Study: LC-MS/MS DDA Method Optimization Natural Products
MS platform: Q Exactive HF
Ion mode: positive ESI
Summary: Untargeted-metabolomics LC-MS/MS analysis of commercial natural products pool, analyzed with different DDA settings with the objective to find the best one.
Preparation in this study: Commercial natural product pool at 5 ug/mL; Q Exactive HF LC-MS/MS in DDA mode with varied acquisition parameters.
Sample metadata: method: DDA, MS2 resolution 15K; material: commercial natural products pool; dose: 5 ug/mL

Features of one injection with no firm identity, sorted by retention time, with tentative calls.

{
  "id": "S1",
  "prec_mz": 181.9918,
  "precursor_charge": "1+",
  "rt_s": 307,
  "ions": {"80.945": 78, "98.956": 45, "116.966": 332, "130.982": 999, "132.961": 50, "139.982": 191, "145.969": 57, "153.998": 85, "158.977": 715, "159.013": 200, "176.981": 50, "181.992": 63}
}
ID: Reads as inorganic or metal-containing ion.

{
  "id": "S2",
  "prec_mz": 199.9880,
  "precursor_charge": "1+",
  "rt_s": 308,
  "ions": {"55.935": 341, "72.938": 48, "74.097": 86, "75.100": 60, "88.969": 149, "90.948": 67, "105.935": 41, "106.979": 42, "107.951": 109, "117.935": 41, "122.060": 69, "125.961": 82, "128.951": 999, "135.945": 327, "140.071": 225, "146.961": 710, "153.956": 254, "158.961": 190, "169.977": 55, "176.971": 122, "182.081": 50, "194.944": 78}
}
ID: Reads as inorganic or metal-containing ion.

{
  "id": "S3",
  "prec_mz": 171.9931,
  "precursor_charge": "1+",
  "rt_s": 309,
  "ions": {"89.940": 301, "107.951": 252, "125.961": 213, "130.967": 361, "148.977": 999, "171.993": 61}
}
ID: Reads as inorganic or metal-containing ion.

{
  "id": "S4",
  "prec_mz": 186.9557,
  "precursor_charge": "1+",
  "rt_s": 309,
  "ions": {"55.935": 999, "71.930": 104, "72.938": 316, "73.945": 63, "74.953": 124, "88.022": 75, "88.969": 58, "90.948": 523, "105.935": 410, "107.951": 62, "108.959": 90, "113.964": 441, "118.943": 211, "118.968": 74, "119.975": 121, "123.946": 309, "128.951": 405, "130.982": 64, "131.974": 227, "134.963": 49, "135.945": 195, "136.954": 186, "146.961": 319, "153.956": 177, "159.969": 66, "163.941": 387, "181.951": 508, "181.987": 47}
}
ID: Reads as inorganic or metal-containing ion.

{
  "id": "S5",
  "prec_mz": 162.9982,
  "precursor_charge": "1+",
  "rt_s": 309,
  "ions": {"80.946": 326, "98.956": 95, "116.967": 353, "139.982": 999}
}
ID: Reads as inorganic or metal-containing ion.

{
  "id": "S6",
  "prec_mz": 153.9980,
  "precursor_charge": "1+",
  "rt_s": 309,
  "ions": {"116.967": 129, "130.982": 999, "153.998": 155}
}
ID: Reads as inorganic or metal-containing ion.

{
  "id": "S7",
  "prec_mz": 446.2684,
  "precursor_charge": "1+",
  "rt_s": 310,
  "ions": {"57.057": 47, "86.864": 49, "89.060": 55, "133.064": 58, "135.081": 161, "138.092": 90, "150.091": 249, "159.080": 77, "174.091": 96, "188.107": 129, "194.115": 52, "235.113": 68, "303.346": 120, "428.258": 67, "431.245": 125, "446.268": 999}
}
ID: Best ion formula, uncertain: C29H36NO3+. This scan alone may not settle the call.
Peak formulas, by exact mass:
- 446.268 = C29H36NO3+ precursor
- 431.245 = C28H33NO3+•
- 428.258 = C29H34NO2+ loss of H2O
- 235.113 = C17H15O+
- 188.107 = C12H14NO+
- 174.091 = C11H12NO+
- 159.080 = C11H11O+
- 150.091 = C9H12NO+
- 138.092 = C8H12NO+
- 135.081 = C9H11O+
- 133.064 = C9H9O+
Possible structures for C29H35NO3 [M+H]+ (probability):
- CN(C)c1ccc(C2CC3(C)C(CCC3(O)C#CCO)C3CCC4=CC(=O)CCC4=C23)cc1: 0.17
- Protophomin, CC1=C(C)C2C(Cc3ccccc3)NC(=O)C23C(=O)C=CCCCCC(C)CC=CC3C1=O: 0.10
- CC#CC1(O)CCC2C3CCC4=CC(=O)CCC4=C3C(c3ccc(N(C)C)cc3)OCC21C: 0.04
- C=C1C(C)C2C(Cc3ccccc3)NC(=O)C23c2ccc(o2)CCCC(C)CC=CC3C1O: 0.03
- none of these: 0.66

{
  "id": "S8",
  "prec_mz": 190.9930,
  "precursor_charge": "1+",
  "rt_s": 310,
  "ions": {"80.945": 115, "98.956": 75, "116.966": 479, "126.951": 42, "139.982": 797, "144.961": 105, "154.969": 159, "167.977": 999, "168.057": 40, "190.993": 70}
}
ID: Reads as inorganic or metal-containing ion.
